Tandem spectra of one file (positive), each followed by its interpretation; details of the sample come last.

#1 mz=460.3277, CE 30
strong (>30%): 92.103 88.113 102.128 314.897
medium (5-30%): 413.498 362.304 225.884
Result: Low-mass fragments fit 102.128 C6H16N+, 88.113 C5H14N+. Formula: undetermined. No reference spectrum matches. The spectrum may be mixed. tR 4.2 min.

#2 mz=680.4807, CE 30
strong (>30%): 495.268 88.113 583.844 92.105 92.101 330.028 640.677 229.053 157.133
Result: The ion is C42H67NO4P+. Another ion of the same compound would help confirm this. tR 4.2 min.

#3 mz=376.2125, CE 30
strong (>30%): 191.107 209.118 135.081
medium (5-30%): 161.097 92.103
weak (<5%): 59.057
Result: Likely Bisphenol A (2,3-dihydroxypropyl) glycidyl ether, CC(C)(c1ccc(OCC(O)CO)cc1)c1ccc(OCC2CO2)cc1 (C21H26O5, [M+NH4]+). Likely class: Benzene and substituted derivatives. tR 4.2 min.
Possible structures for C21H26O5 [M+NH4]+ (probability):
  Bisphenol A (2,3-dihydroxypropyl) glycidyl ether, CC(C)(c1ccc(OCC(O)CO)cc1)c1ccc(OCC2CO2)cc1: 88%
  not listed: 12%
Fragment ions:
  209.118 C12H17O3+ (*C(C)(C)c1ccc(OCC(O)CO)cc1)
  191.107 C12H15O2+ (*C(C)(C)c1ccc(OCC2CO2)cc1)
  161.097 C11H13O+
  135.081 C9H11O+

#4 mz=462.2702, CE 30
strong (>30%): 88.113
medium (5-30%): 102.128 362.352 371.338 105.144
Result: Low-mass fragments fit 102.128 C6H16N+, 88.113 C5H14N+. Formula candidates: C22H40NO9+ (score 0.44, explains 52%). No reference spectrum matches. The spectrum may be mixed. tR 4.2 min.

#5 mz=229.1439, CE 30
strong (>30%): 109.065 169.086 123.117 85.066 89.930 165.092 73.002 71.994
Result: Ion C12H21O4+, likely [M+H]+ of C12H20O4; structure open. This scan alone may not settle the call. The spectrum may be mixed. tR 4.3 min.
Fragment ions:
  165.092 C10H13O2+ (loss of C2H8O2)
  123.117 C9H15+
  109.065 C7H9O+
  85.066 C5H9O+

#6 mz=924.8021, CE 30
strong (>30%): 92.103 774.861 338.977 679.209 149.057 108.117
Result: Ion formula probably C59H106NO6+. Some main peaks are unassigned, so the spectrum may be mixed. tR 4.3 min.

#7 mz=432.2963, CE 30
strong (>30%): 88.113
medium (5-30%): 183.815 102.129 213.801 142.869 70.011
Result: Low-mass fragments fit 102.129 C6H16N+, 88.113 C5H14N+. Formula candidates: C22H42NO7+ (score 0.15, explains 44%). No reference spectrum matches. The spectrum may be mixed. tR 4.3 min.

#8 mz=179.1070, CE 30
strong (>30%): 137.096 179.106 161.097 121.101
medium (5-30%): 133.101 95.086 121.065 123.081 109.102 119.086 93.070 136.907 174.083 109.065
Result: Ion C11H15O2+, likely [M+H]+ of C11H14O2; structure open. Likely class: Organooxygen compounds. tR 4.3 min.
Possible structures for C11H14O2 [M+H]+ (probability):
  3-acetyl-2,4,4-trimethylcyclohexa-2,5-dien-1-one, CC(=O)C1=C(C)C(=O)C=CC1(C)C: 16%
  2,6-dimethyl-6-(2-oxopropyl)cyclohexa-2,4-dien-1-one, CC(=O)CC1(C)C=CC=C(C)C1=O: 10%
  5-acetyl-4,6,6-trimethylcyclohexa-2,4-dien-1-one, CC(=O)C1=C(C)C=CC(=O)C1(C)C: 7%
  not listed: 67%
Fragment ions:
  179.106 C11H15O2+ precursor
  161.097 C11H13O+ (loss of H2O)
  137.096 C9H13O+ (loss of C2H2O)
  133.101 C10H13+ (loss of CH2O2)
  123.081 C8H11O+ (loss of C3H4O)
  121.101 C9H13+ (loss of C2H2O2)
  121.065 C8H9O+ (loss of C3H6O)
  119.086 C9H11+ (loss of C2H4O2)
  109.102 C8H13+ (loss of C3H2O2)
  109.065 C7H9O+ (loss of C4H6O)
  95.086 C7H11+ (loss of C4H4O2)
  93.070 C7H9+ (loss of C4H6O2)

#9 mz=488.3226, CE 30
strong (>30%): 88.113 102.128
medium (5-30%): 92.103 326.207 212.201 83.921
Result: Low-mass fragments fit 102.128 C6H16N+, 88.113 C5H14N+. Formula: undetermined. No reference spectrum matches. The spectrum may be mixed. tR 4.4 min.

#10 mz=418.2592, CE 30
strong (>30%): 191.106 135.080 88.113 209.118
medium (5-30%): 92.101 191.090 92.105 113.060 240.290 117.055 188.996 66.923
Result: The ion is C24H36NO5+. Likely class: Benzene and substituted derivatives. This scan alone may not settle the call. The spectrum may be mixed. tR 4.4 min.
Fragment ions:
  209.118 C12H17O3+
  135.080 C9H11O+
  117.055 C5H9O3+
  113.060 C6H9O2+

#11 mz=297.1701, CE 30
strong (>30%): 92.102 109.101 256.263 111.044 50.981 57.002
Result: Ion formula probably C16H25O5+. Another ion of the same compound would help confirm this. Some main peaks are unassigned, so the spectrum may be mixed. The spectrum may be mixed. tR 4.4 min.

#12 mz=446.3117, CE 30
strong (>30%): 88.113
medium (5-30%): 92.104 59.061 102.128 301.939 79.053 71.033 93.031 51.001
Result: Low-mass fragments fit 102.128 C6H16N+, 88.113 C5H14N+, 59.061 C2H7N2+. Formula: undetermined. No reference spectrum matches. The spectrum may be mixed. tR 4.4 min.

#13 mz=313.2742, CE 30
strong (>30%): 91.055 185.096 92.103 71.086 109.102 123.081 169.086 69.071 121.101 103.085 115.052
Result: Ion formula probably C19H37O3+. The spectrum may be mixed. tR 4.4 min.
Fragment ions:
  123.081 C8H11O+
  121.101 C9H13+
  109.102 C8H13+
  91.055 C7H7+
  71.086 C5H11+
  69.071 C5H9+

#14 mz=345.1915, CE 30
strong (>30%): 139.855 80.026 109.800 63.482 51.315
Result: Ion formula probably C17H29O7+. Another ion of the same compound would help confirm this. Some main peaks are unassigned, so the spectrum may be mixed. The spectrum may be mixed. tR 4.4 min.

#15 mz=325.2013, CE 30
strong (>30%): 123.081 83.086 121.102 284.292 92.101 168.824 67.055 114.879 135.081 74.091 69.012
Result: Ion formula probably C18H29O5+. This scan alone may not settle the call. The spectrum may be mixed. tR 4.5 min.
Fragment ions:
  135.081 C9H11O+
  123.081 C8H11O+
  121.102 C9H13+
  83.086 C6H11+
  67.055 C5H7+

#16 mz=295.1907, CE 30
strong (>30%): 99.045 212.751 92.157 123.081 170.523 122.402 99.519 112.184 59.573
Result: Ion formula probably C17H27O4+. Some main peaks are unassigned, so the spectrum may be mixed. The spectrum may be mixed. tR 4.5 min.

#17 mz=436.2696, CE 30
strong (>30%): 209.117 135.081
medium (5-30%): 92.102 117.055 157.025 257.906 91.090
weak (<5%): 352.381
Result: Ion formula probably C24H38NO6+. Another ion of the same compound would help confirm this. tR 4.5 min.

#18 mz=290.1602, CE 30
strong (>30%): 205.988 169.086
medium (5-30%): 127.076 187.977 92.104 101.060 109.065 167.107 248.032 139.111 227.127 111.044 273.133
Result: Ion formula probably C13H24NO6+. This spectrum alone may not be enough to confirm it. Some main peaks are unassigned, so the spectrum may be mixed. tR 4.5 min.

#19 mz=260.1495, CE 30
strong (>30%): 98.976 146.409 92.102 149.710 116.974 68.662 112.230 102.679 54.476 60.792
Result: Ion formula probably C12H22NO5+. Some main peaks are unassigned, so the spectrum may be mixed. tR 4.5 min.

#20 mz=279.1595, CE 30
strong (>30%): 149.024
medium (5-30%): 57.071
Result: Ion C16H23O4+, likely [M+H]+ of C16H22O4; structure open. Likely class: Benzene and substituted derivatives. tR 4.5 min.
Possible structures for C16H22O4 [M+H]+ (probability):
  Dibutyl phthalate, CCCCOC(=O)c1ccccc1C(=O)OCCCC: 30%
  Diisobutyl phthalate, CC(C)COC(=O)c1ccccc1C(=O)OCC(C)C: 8%
  not listed: 62%
Fragment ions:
  149.024 C8H5O3+
  57.071 C4H9+

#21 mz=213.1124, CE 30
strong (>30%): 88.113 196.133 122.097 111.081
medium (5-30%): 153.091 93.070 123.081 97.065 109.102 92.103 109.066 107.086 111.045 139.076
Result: Ion formula probably C11H17O4+. This spectrum alone may not be enough to confirm it. The spectrum may be mixed. tR 4.5 min.
Fragment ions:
  153.091 C9H13O2+ (loss of C2H4O2)
  139.076 C8H11O2+ (loss of C3H6O2)
  123.081 C8H11O+ (loss of C3H6O3)
  111.081 C7H11O+
  111.045 C6H7O2+
  109.102 C8H13+
  109.066 C7H9O+
  107.086 C8H11+
  97.065 C6H9O+
  93.070 C7H9+

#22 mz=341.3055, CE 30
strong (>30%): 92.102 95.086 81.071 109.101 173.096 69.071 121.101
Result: Ion formula probably C21H41O3+. The spectrum may be mixed. tR 4.5 min.
Fragment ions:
  109.101 C8H13+
  95.086 C7H11+
  81.071 C6H9+
  69.071 C5H9+

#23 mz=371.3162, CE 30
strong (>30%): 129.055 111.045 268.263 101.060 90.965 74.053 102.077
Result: Ion formula probably C22H43O4+. The spectrum may be mixed. tR 4.5 min.
Fragment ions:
  129.055 C6H9O3+
  111.045 C6H7O2+
  101.060 C5H9O2+

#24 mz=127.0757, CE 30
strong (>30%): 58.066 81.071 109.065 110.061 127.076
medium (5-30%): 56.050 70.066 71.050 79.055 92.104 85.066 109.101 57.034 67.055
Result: Losses from the precursor: H2O to 109.065, CH2O2 to 81.071. Low-mass fragments fit 109.065 C7H9O+, 85.066 C5H9O+, 81.071 C6H9+, 79.055 C6H7+, 71.050 C4H7O+, 70.066 C4H8N+, 67.055 C5H7+, 58.066 C3H8N+, 57.034 C3H5O+, 56.050 C3H6N+. Possible markers: 70.066 (proline immonium). Formula: undetermined. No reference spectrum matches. The spectrum may be mixed. tR 4.6 min.

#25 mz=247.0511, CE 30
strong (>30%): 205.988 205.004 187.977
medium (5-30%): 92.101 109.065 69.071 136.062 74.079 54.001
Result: Reads as inorganic or metal-containing ion. The spectrum may be mixed. tR 4.6 min.

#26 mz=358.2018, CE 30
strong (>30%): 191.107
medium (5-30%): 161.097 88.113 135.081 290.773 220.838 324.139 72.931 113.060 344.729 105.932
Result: Likely Bisphenol A diglycidyl ether, CC(C)(c1ccc(OCC2CO2)cc1)c1ccc(OCC2CO2)cc1 (C21H24O4, [M+NH4]+). Likely class: Benzene and substituted derivatives. tR 4.6 min.
Possible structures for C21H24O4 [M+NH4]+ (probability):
  Bisphenol A diglycidyl ether, CC(C)(c1ccc(OCC2CO2)cc1)c1ccc(OCC2CO2)cc1: 87%
  not listed: 13%
Fragment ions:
  191.107 C12H15O2+ (*C(C)(C)c1ccc(OCC2CO2)cc1)
  161.097 C11H13O+
  135.081 C9H11O+
  113.060 C6H9O2+

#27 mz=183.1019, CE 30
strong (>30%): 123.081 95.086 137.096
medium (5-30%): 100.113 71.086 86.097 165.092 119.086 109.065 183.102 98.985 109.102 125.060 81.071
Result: Losses from the precursor: CH2O2 to 137.096, C2H4O2 to 123.081. Low-mass fragments fit 119.086 C9H11+, 109.102 C8H13+, 109.065 C7H9O+, 95.086 C7H11+, 81.071 C6H9+, 71.086 C5H11+. Formula: undetermined. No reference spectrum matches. The spectrum may be mixed. tR 4.6 min.

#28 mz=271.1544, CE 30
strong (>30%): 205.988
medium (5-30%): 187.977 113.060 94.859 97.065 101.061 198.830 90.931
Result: Ion formula probably C14H23O5+. Another ion of the same compound would help confirm this. Some main peaks are unassigned, so the spectrum may be mixed. The spectrum may be mixed. tR 4.6 min.

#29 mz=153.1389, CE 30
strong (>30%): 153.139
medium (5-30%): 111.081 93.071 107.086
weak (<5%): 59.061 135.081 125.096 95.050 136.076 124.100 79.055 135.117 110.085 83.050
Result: Ion formula probably C9H17N2+. The spectrum may be mixed. tR 4.6 min.

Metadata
Species: Homo sapiens
Acquired on: Thermo Q Exactive Orbitrap
Strain: A375
Extract: methanol
Method: positive ion mode, C18 reversed phase
Material: melanoma cells
Sample: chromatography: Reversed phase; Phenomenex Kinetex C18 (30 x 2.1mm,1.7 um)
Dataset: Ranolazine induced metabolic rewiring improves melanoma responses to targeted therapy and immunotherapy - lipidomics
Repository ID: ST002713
